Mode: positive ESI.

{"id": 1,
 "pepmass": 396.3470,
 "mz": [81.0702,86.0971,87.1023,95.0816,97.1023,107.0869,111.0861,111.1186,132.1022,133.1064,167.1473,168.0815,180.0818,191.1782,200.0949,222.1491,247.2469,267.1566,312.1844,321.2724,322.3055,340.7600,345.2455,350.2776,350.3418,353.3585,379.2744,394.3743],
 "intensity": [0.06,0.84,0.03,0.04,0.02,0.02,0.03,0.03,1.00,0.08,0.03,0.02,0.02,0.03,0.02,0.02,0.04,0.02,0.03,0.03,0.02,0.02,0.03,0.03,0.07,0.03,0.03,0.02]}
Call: [M+H]+ of FA 18:1 amide of leucine, C24H45NO3. This scan alone may not settle the call. RT 6.3 min.
Annotated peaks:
81.0702 C6H9+
86.0971 C5H12N+
132.1022 C6H14NO2+
350.3418 C23H44NO+ (loss of CH2O2)

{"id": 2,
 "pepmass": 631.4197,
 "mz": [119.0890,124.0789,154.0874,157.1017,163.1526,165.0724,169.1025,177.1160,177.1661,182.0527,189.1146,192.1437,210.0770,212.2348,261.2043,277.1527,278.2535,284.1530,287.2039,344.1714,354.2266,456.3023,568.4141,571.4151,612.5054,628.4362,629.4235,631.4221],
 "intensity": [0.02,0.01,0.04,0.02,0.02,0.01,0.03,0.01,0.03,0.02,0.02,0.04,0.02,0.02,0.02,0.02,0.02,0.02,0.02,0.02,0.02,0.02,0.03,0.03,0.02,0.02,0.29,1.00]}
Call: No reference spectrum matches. No confident formula. Low-mass fragments fit 157.1017 C12H13+, 154.0874 C8H12NO2+. RT 6.4 min.

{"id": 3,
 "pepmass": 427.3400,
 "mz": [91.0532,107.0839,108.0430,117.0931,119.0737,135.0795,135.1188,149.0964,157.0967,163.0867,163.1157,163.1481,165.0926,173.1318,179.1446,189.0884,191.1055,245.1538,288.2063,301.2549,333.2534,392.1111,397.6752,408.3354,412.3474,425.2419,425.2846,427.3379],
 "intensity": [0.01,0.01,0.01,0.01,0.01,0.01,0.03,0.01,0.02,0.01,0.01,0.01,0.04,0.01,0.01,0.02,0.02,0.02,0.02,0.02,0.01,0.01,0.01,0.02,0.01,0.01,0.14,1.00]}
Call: Ion formula C23H48NaO5+; adduct and structure open. This ion alone may not settle the call. RT 6.0 min.

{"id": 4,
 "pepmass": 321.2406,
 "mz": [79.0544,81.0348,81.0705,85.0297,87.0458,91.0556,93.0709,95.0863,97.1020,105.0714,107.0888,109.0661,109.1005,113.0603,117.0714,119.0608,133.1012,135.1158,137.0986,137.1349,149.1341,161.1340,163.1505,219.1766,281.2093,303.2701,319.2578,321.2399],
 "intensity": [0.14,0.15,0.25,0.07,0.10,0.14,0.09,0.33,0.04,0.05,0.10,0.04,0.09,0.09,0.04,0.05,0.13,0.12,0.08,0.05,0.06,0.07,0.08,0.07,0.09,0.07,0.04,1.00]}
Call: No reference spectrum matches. No confident formula. Low-mass fragments fit 133.1012 C10H13+, 119.0608 C7H7N2+, 113.0603 C6H9O2+, 109.1005 C8H13+, 97.1020 C7H13+, 95.0863 C7H11+, 93.0709 C7H9+, 81.0705 C6H9+, 79.0544 C6H7+. RT 5.1 min.

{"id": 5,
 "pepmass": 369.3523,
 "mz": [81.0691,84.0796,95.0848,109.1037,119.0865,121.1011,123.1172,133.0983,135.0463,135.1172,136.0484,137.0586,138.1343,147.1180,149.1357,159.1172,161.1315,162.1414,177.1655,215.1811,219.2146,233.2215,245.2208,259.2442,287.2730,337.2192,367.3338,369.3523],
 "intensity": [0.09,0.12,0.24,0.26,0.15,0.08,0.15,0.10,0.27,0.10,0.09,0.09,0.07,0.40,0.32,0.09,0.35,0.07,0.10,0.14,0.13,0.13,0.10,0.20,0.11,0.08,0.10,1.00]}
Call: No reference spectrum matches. No confident formula. Low-mass fragments fit 159.1172 C12H15+, 147.1180 C11H15+, 135.1172 C10H15+, 123.1172 C9H15+, 121.1011 C9H13+, 119.0865 C9H11+, 95.0848 C7H11+, 81.0691 C6H9+. RT 5.2 min.

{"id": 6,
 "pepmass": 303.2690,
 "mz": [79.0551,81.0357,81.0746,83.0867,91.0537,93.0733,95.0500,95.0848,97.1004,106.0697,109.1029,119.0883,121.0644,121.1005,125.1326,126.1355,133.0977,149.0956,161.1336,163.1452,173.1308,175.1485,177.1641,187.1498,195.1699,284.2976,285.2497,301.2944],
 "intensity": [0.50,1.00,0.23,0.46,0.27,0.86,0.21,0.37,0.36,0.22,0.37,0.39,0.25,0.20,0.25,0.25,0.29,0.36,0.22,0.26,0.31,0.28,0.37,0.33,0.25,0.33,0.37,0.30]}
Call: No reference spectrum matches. No confident formula. Low-mass fragments fit 161.1336 C12H17+, 125.1326 C9H17+, 121.1005 C9H13+, 95.0500 C6H7O+, 91.0537 C7H7+, 79.0551 C6H7+. Often a marker: 91.0537 (benzyl or tropylium); isomers are possible. RT 5.2 min.

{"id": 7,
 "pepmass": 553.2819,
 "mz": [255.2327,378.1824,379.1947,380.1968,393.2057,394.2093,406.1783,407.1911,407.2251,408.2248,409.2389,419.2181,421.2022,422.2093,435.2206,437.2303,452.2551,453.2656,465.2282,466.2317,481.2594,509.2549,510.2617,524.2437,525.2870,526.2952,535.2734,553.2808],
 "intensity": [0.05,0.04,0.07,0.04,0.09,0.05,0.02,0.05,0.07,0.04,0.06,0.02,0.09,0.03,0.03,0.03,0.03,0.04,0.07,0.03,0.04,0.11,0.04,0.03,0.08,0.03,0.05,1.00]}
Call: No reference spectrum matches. No confident formula. Neutral losses: H2O to 535.2734, CO to 525.2870, C6H10O4 to 407.2251. RT 5.0 min.

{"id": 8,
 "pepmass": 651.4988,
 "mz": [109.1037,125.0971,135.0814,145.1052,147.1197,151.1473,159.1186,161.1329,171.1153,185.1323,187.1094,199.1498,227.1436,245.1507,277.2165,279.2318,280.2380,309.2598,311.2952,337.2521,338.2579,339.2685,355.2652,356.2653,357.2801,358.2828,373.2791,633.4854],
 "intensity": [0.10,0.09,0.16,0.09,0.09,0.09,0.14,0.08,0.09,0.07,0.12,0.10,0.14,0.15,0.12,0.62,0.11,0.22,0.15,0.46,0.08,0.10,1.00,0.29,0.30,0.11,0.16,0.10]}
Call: Likely formula C42H66O5 ([M+H]+, ion C42H67O5+). RT 6.7 min.
Annotated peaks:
125.0971 C8H13O+
135.0814 C9H11O+
161.1329 C12H17+
185.1323 C14H17+
227.1436 C16H19O+
277.2165 C18H29O2+
279.2318 C18H31O2+
309.2598 C23H33+
311.2952 C20H39O2+
337.2521 C24H33O+
339.2685 C24H35O+
355.2652 C24H35O2+
357.2801 C24H37O2+
633.4854 C42H65O4+ (loss of H2O)
Chance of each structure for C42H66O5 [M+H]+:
CCC=CCC=CCC=CCC=CCCCCC(=O)OC1CCC2(C)C(CCC3C2CC(O)C2(C)C(C(C)CCC(=O)O)CCC32)C1: 0.38
none of these: 0.62

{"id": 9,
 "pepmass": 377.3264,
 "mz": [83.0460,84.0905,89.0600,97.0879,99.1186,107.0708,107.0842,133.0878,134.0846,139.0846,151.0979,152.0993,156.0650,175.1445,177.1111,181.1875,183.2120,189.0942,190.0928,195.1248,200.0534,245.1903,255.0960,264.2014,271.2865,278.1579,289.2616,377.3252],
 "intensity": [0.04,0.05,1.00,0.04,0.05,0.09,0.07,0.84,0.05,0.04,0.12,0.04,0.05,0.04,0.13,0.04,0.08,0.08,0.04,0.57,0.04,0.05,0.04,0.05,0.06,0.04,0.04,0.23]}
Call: Ion formula C21H45O5+; adduct and structure open. This scan alone may not settle the call. RT 5.2 min.

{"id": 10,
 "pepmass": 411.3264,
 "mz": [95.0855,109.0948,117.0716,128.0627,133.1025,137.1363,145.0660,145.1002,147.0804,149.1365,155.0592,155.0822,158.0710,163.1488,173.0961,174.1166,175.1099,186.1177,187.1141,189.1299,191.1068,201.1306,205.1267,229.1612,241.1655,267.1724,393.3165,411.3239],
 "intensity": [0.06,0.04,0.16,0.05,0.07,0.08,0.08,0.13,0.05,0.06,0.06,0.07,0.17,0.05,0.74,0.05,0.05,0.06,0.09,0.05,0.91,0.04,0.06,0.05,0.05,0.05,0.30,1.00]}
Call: Ion formula C28H43O2+; adduct and structure open. RT 6.4 min.
Annotated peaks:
95.0855 C7H11+
145.0660 C10H9O+
147.0804 C10H11O+
163.1488 C12H19+
173.0961 C12H13O+
191.1068 C12H15O2+
393.3165 C28H41O+ (loss of H2O)
411.3239 precursor
Chance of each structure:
Ergosterol peroxide, CC(C)C(C)C=CC(C)C1CCC2C1(C)CCC1C23C=CC2(CC(O)CCC12C)OO3 as [M+H-H2O]+: 0.30
3beta,5alpha-dihydroxyergosta-7,22-dien-6-one, CC(C)C(C)C=CC(C)C1CCC2C3=CC(=O)C4(O)CC(O)CCC4(C)C3CCC21C as [M+H-H2O]+: 0.06
cyathisterone, CC(C)C(C)C=CC(C)C1CCC2C3=CC(=O)C4CC(=O)CCC4(C)C3CCC21C as [M+H]+: 0.06
none of these: 0.58

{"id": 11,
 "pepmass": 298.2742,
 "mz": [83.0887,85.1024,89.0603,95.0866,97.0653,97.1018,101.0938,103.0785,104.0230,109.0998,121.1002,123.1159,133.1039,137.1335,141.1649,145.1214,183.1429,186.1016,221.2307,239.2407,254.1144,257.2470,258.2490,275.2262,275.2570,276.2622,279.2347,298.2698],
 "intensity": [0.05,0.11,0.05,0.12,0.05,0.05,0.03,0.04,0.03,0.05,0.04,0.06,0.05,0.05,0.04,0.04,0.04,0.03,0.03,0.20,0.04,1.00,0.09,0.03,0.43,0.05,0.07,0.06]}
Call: Ion formula probably C18H36NO2+. This ion alone may not settle the call. RT 6.5 min.
Annotated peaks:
95.0866 C7H11+
97.0653 C6H9O+
97.1018 C7H13+
137.1335 C10H17+ (loss of C8H19NO2)
141.1649 C10H21+ (loss of C8H15NO2)
257.2470 C16H33O2+ (loss of C2H3N)

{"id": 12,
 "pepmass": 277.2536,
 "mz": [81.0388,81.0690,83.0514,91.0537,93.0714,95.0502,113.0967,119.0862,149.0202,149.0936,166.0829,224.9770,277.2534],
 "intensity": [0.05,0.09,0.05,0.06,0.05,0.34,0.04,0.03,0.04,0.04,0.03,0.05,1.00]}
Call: Ion formula C19H33O+; adduct and structure open. This scan alone may not settle the call. RT 5.9 min.
Annotated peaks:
81.0690 C6H9+ (loss of C13H24O)
91.0537 C7H7+ (loss of C12H26O)
95.0502 C6H7O+ (loss of C13H26)
113.0967 C7H13O+ (loss of C12H20)
119.0862 C9H11+ (loss of C10H22O)
277.2534 precursor
Chance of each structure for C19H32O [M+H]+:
2-pentadec-14-enylfuran, C=CCCCCCCCCCCCCCc1ccco1: 0.10
none of these: 0.90

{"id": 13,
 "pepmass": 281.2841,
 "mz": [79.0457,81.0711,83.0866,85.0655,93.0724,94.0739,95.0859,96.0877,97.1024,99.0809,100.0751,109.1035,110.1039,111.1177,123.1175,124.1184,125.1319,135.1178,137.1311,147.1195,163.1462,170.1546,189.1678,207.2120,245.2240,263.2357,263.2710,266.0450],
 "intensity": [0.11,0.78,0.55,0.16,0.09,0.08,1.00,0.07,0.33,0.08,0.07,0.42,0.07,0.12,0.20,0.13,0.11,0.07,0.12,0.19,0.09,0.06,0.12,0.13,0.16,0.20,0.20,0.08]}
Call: Ion formula C19H37O+; adduct and structure open. This ion alone may not settle the call. RT 5.4 min.

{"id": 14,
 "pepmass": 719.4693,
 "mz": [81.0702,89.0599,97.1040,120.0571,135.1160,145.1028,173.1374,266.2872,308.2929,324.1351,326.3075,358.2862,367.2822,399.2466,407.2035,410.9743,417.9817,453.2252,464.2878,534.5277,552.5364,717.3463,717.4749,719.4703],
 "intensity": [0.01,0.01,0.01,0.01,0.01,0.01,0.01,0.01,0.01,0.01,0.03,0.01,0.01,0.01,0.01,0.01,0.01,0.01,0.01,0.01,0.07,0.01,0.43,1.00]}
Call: Ion formula probably C36H72KO11+. This ion alone may not settle the call. RT 6.2 min.

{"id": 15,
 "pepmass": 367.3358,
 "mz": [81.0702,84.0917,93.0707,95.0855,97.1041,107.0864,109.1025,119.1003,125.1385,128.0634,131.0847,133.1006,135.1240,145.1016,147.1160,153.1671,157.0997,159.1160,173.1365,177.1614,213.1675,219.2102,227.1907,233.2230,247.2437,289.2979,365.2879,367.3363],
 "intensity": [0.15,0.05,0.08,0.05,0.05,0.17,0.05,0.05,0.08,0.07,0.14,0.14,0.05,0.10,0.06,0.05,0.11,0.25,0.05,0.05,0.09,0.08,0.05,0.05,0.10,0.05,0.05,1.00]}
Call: Ion formula probably C27H43+. RT 6.7 min.

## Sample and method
Species: Homo sapiens
MS platform: maXis
Study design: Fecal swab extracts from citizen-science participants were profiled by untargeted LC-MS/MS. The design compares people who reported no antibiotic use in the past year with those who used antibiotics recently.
Extract: 90% ethanol
Method: RP C18 LC-MS/MS positive, maXis qTOF
Material: feces (swab extract)
Title: AMG 500 antibiotics 09222016
